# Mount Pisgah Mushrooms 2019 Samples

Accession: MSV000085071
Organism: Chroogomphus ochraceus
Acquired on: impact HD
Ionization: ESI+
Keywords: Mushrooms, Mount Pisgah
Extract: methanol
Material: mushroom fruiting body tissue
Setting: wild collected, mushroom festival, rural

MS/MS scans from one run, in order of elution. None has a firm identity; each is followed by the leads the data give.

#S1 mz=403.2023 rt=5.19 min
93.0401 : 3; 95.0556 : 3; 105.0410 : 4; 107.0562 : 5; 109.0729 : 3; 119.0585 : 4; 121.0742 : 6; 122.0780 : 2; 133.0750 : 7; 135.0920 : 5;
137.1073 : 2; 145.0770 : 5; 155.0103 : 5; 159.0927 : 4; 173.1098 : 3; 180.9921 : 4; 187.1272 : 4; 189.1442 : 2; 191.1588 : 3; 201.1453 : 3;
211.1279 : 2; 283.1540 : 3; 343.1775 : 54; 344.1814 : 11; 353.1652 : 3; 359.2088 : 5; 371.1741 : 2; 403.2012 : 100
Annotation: Tentative composition C25H27N2O3+. A better scan would help confirm this.

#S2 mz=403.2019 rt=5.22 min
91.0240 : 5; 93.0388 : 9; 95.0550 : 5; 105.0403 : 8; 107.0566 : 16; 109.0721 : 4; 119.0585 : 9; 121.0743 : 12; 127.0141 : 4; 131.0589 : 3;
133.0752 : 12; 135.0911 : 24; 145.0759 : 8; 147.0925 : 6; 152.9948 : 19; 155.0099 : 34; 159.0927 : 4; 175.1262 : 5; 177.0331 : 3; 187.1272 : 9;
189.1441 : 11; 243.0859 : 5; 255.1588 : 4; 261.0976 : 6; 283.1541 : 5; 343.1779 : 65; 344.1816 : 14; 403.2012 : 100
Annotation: Fragment formulas: 147.0925 C9H11N2+, 145.0759 C9H9N2+, 133.0752 C8H9N2+. Ion C25H27N2O3+, likely [M+H]+ of C25H26N2O3; structure open.

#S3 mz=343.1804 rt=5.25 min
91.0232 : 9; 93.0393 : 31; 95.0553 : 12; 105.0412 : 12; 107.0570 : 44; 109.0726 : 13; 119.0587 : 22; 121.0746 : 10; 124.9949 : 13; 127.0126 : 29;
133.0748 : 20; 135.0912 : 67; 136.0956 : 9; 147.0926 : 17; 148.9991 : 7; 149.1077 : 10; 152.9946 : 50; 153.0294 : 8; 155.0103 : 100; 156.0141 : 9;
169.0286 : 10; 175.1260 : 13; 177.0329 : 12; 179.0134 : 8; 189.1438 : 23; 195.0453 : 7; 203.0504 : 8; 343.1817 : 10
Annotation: Small ions: 153.0294 C6H5N2O3+, 149.1077 C9H13N2+.

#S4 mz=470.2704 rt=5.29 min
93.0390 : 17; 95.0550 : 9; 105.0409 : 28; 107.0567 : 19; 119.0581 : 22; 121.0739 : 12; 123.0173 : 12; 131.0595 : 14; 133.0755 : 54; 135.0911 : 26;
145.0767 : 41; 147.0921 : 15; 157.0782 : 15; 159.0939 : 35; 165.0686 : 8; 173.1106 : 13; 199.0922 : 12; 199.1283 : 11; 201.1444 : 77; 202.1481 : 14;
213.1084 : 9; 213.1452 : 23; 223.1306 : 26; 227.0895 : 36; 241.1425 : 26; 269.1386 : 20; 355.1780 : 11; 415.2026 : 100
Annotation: Small ions: 147.0921 C9H11N2+, 133.0755 C8H9N2+.

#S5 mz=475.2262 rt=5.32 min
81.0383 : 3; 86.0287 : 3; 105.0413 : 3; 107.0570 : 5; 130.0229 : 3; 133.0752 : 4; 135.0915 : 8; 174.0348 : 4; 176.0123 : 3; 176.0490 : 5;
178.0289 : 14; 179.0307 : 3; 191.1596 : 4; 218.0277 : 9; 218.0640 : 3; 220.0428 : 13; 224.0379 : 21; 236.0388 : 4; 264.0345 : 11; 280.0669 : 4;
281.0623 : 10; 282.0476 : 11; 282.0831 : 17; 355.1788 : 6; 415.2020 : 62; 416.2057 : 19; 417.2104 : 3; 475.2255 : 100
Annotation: Small ions: 133.0752 C8H9N2+.

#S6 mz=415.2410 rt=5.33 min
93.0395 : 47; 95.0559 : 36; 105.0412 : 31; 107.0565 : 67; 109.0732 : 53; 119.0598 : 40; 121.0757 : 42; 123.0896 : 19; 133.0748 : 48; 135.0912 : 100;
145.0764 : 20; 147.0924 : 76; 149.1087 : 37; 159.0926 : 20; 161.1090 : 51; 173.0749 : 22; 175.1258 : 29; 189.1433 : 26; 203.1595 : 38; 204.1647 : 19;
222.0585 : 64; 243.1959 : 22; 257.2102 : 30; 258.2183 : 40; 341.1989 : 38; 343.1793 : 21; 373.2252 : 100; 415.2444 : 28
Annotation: Small ions: 145.0764 C9H9N2+, 119.0598 C7H7N2+.

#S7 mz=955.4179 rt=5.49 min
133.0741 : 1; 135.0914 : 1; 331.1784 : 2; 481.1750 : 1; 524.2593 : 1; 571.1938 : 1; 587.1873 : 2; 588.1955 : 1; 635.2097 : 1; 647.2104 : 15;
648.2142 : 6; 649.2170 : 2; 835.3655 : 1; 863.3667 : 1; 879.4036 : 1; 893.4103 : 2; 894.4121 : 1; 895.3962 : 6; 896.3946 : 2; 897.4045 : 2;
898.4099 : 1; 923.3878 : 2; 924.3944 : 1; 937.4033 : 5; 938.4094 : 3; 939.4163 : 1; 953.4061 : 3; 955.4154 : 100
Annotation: Neutral losses: H2O to 937.4033, CH4O to 923.3878, C2H4O2 to 895.3962.

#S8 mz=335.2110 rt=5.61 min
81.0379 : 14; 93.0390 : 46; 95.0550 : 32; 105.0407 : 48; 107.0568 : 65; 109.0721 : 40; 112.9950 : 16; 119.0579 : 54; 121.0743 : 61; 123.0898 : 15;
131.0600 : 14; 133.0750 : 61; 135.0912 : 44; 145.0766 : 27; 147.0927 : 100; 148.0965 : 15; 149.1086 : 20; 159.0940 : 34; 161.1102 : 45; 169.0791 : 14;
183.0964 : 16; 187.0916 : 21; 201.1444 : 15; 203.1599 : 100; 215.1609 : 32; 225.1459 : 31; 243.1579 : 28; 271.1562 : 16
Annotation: Small ions: 131.0600 C8H7N2+.

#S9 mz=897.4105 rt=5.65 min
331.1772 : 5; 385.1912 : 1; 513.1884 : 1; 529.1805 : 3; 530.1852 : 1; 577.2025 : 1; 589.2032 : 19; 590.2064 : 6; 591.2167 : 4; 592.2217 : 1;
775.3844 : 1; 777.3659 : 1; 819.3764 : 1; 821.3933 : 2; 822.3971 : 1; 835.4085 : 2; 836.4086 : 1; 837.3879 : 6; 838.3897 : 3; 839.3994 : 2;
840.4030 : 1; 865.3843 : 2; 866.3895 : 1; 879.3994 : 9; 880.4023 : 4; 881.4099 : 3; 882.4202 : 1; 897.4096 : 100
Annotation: Neutral losses: H2O to 879.3994, C2H4O2 to 837.3879.

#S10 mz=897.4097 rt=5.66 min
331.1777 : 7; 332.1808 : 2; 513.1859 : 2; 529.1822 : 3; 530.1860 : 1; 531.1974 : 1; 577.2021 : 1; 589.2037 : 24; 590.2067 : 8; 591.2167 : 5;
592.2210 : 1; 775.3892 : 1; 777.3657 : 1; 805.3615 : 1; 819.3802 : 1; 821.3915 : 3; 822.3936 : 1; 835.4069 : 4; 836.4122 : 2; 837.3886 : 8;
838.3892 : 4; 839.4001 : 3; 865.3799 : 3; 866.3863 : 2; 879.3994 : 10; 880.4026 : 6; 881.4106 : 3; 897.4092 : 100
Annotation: Neutral losses: H2O to 879.3994, CH4O to 865.3799, C2H4O2 to 837.3886.

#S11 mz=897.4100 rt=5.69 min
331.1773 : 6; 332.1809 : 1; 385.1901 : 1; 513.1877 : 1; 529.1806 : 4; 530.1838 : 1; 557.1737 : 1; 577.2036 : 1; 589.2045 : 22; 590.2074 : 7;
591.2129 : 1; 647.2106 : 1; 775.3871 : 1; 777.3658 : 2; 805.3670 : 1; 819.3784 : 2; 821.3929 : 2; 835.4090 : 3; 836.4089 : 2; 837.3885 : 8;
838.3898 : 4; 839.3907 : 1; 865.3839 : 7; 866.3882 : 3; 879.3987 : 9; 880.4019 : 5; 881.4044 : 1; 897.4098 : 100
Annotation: Neutral losses: H2O to 879.3987, CH4O to 865.3839, C2H4O2 to 837.3885.

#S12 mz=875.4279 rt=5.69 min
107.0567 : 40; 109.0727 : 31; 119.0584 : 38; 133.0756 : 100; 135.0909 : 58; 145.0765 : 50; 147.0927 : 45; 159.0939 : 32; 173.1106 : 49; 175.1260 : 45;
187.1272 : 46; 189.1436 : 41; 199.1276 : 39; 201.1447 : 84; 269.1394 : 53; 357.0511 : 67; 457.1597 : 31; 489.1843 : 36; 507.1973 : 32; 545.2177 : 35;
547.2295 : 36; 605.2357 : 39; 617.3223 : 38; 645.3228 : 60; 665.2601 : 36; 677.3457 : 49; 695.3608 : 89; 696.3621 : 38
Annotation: Neutral losses: C6H12O6 to 695.3608. Small ions: 145.0765 C9H9N2+, 133.0756 C8H9N2+.

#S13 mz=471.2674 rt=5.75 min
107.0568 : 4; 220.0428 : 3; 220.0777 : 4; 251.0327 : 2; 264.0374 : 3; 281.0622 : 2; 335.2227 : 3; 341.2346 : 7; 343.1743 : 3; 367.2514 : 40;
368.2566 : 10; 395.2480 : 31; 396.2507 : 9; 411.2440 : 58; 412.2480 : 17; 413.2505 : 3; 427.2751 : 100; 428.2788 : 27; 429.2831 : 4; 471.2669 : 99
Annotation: Neutral losses: CO2 to 427.2751, C2H4O2 to 411.2440.

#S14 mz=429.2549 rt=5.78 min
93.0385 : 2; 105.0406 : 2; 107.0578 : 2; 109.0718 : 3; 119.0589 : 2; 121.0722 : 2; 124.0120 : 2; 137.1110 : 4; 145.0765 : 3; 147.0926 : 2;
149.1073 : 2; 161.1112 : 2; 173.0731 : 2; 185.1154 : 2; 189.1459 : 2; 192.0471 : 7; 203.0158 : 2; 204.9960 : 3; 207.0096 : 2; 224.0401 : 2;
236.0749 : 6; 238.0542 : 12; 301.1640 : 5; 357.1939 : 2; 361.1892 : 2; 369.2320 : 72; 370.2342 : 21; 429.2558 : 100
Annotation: Tentative composition C28H33N2O2+. (p = 0.61)

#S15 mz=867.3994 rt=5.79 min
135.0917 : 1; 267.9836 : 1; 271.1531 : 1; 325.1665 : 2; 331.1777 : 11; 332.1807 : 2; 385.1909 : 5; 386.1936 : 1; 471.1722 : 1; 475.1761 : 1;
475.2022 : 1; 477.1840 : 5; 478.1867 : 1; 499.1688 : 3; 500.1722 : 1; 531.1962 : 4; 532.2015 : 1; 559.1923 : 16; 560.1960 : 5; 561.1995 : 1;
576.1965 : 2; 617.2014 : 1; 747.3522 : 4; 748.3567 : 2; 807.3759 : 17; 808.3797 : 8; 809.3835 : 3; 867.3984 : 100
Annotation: Neutral losses: C2H4O2 to 807.3759.

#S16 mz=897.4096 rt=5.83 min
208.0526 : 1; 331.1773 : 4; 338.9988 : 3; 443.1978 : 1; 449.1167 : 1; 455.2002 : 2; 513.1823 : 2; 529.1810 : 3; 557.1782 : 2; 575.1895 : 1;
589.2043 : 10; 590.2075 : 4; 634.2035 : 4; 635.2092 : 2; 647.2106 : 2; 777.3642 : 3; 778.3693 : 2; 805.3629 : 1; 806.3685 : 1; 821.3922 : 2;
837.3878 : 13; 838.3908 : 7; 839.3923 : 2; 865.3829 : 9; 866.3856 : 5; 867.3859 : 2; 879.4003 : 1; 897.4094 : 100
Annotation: Neutral losses: H2O to 879.4003, CH4O to 865.3829, C2H4O2 to 837.3878.

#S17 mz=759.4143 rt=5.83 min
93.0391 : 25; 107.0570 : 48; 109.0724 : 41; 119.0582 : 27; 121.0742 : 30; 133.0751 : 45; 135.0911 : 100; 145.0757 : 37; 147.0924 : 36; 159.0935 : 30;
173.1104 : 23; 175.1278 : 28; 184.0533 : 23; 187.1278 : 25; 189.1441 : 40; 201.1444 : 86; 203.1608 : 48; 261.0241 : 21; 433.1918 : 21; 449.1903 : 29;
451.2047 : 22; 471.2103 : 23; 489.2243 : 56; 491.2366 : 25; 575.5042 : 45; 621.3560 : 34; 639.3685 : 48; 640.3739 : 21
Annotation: Small ions: 145.0757 C9H9N2+.

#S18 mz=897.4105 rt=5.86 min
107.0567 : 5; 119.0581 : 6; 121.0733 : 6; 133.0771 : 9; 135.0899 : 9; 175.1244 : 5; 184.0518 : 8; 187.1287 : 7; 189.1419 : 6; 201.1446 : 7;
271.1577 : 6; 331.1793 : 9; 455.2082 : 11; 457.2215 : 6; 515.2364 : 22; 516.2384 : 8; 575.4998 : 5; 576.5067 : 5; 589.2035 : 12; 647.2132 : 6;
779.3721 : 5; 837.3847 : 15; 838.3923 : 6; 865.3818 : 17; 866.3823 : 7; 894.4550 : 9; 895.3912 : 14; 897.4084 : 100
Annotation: Neutral losses: CH4O to 865.3818, C2H4O2 to 837.3847.

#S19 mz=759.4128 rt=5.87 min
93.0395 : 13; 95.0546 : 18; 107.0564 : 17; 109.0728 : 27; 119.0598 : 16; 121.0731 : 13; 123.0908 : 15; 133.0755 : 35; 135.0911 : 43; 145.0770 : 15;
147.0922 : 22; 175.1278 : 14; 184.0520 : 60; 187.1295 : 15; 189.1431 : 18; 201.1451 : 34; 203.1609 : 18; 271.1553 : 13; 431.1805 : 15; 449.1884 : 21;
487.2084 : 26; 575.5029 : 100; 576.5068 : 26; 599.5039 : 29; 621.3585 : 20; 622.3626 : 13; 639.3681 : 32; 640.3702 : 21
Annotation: Small ions: 133.0755 C8H9N2+, 123.0908 C7H11N2+, 119.0598 C7H7N2+.
